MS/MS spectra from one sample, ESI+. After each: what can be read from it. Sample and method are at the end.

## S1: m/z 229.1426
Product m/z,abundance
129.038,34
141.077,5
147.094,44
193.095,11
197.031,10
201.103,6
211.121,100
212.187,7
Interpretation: Best ion formula, uncertain: C12H21O4+. This scan alone may not settle the call. Much of the strong signal is not assigned to this ion. Observed at 10.4 min.

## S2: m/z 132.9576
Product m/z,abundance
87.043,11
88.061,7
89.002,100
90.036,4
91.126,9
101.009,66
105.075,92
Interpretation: Reads as inorganic or metal-containing ion. This scan alone may not settle the call. Observed at 10.4 min.

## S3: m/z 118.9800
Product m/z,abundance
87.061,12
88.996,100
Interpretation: Reads as inorganic or metal-containing ion. This scan alone may not settle the call. Observed at 10.4 min.

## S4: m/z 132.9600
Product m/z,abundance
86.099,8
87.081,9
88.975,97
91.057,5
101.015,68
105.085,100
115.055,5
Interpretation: Reads as inorganic or metal-containing ion. This scan alone may not settle the call. Observed at 10.5 min.

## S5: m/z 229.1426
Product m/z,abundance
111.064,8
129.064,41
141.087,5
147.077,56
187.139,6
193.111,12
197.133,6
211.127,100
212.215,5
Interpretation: C12H21O4+; most likely C12H20O4 as [M+H]+. No structure assigned. Much of the strong signal is not assigned to this ion. Observed at 10.5 min.

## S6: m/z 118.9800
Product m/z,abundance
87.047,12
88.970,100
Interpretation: Reads as inorganic or metal-containing ion. This scan alone may not settle the call. Observed at 10.5 min.

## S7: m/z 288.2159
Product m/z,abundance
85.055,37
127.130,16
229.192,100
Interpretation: Best ion formula, uncertain: C15H30NO4+. This scan alone may not settle the call. Much of the strong signal is not assigned to this ion. Observed at 10.5 min.

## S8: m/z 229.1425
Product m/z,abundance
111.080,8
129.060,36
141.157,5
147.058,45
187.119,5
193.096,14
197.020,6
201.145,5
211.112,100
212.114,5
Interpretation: The ion is C12H21O4+. This scan alone may not settle the call. Much of the strong signal is not assigned to this ion. Observed at 10.5 min.

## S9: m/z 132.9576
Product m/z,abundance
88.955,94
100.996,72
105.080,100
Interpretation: Reads as inorganic or metal-containing ion. This scan alone may not settle the call. Observed at 10.5 min.

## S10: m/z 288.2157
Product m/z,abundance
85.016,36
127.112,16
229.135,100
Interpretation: The ion is C15H30NO4+. This scan alone may not settle the call. Much of the strong signal is not assigned to this ion. Observed at 10.5 min.

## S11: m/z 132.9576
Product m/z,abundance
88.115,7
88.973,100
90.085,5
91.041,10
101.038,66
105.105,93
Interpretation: Reads as inorganic or metal-containing ion. This scan alone may not settle the call. Observed at 10.5 min.

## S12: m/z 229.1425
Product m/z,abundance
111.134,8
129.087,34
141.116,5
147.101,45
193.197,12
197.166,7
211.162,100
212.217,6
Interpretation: Best ion formula, uncertain: C12H21O4+. This scan alone may not settle the call. Much of the strong signal is not assigned to this ion. Observed at 10.5 min.

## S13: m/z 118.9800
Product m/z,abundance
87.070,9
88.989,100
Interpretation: Reads as inorganic or metal-containing ion. This scan alone may not settle the call. Observed at 10.5 min.

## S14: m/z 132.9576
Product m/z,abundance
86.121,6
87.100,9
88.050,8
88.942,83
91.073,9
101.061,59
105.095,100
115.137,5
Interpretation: Reads as inorganic or metal-containing ion. This scan alone may not settle the call. Observed at 10.5 min.

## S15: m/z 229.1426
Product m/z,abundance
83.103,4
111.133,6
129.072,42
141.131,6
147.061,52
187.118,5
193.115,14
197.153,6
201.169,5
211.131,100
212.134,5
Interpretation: Best ion formula, uncertain: C12H21O4+. This scan alone may not settle the call. Much of the strong signal is not assigned to this ion. Observed at 10.5 min.

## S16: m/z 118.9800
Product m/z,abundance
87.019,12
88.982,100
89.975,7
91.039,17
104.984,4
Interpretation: Reads as inorganic or metal-containing ion. This scan alone may not settle the call. Observed at 10.5 min.

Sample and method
Source: Homo sapiens
Instrument: LTQ Orbitrap Velos (Thermo Scientific)
Material: maternal plasma
Data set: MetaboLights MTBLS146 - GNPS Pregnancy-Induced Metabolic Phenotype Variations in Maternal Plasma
Tags: Homo sapiens
